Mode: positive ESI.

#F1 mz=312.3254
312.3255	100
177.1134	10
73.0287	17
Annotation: Best ion formula, uncertain: C20H42NO+. This scan alone may not settle the call. tR 544 s.

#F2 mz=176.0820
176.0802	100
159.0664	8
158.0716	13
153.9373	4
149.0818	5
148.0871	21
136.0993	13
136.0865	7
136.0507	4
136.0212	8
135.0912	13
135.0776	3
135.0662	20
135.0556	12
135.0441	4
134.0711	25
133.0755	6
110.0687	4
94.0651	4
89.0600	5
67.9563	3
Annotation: Mass differences fit H2O to 158.0716, CO to 148.0871, C2H2O to 134.0711, HNCO to 133.0755. tR 548 s.

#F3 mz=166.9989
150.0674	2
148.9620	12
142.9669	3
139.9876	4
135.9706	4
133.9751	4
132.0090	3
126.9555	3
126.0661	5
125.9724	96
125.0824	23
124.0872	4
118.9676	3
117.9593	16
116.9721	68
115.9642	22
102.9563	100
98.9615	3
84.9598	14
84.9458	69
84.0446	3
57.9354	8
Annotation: Reads as inorganic or metal-containing ion. tR 587 s.

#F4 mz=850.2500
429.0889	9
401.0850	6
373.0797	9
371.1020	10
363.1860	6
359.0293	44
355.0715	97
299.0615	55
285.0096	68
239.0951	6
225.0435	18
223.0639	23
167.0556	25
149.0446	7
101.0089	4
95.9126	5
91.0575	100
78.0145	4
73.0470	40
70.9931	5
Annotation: Reads as siloxane background ion. tR 593 s.

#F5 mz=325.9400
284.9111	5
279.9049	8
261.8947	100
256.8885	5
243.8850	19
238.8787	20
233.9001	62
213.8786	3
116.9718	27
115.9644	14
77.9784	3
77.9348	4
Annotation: Reads as inorganic or metal-containing ion. tR 640 s.

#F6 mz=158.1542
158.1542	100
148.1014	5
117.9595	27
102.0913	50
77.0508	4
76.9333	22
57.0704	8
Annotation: C9H20NO+; most likely C9H19NO as [M+H]+. No structure assigned. tR 641 s.
Assigned peaks: 57.0704: C4H9+ (C5H11NO lost) | 102.0913: C5H12NO+ (C4H8 lost) | 158.1542: precursor

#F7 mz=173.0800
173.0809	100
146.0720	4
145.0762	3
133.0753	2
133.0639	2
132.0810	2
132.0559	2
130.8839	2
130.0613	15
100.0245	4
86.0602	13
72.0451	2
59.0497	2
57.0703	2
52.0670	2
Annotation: Best ion formula, uncertain: C7H10N4Na+. Another ion of the same compound would help confirm this. tR 702 s.

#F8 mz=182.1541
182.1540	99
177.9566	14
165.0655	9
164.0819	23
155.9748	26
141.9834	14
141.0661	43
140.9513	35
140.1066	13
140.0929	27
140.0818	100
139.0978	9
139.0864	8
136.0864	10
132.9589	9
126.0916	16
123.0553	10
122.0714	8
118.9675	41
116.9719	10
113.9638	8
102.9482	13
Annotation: Best ion formula, uncertain: C11H20NO+. Another ion of the same compound would help confirm this. Much of the strong signal is not assigned to this ion. tR 705 s.

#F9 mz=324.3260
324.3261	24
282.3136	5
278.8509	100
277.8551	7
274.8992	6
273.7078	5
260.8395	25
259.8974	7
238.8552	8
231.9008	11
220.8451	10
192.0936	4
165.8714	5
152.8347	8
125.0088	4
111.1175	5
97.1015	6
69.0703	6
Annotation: No confident match or formula. tR 713 s.

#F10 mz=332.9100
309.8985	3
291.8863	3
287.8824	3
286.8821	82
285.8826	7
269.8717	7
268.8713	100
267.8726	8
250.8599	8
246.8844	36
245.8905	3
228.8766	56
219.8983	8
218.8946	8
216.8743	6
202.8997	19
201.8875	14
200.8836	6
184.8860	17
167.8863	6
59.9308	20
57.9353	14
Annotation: Reads as inorganic or metal-containing ion. tR 715 s.

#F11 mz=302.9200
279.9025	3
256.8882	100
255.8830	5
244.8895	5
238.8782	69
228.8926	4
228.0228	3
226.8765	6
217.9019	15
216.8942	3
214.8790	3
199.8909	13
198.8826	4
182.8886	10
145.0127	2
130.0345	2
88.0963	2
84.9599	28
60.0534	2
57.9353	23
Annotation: Reads as inorganic or metal-containing ion. tR 716 s.

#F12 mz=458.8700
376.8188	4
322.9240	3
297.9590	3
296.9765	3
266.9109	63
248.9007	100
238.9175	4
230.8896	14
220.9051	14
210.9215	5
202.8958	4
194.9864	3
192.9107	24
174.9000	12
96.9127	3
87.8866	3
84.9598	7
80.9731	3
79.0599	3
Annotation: Reads as inorganic or metal-containing ion. tR 722 s.

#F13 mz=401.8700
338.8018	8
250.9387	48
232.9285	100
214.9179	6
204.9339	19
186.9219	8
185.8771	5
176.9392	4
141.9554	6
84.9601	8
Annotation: Reads as inorganic or metal-containing ion. tR 723 s.

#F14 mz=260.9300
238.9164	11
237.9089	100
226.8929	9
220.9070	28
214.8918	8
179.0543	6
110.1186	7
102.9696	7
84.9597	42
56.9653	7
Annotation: Reads as inorganic or metal-containing ion. tR 732 s.

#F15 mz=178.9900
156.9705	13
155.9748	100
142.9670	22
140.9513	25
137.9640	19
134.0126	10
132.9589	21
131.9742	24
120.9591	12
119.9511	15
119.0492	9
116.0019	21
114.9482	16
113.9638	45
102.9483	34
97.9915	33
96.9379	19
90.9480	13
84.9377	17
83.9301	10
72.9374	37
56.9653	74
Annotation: Reads as inorganic or metal-containing ion. tR 734 s.

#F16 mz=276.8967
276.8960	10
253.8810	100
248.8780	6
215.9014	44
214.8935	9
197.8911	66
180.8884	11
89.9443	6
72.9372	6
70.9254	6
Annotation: Reads as inorganic or metal-containing ion. tR 749 s.

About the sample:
Source given for the study: C57BL/6N
Acquired on: Q Exactive
Time: necropsy
Extract: methanol-water (1:1)
Method: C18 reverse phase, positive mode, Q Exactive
Latitude and longitude as deposited: 42.06 N, 87.67 W
Title: ONR Primary - Stool
Keywords: sleep, GNPS, ONR, Stool, Metabolomics
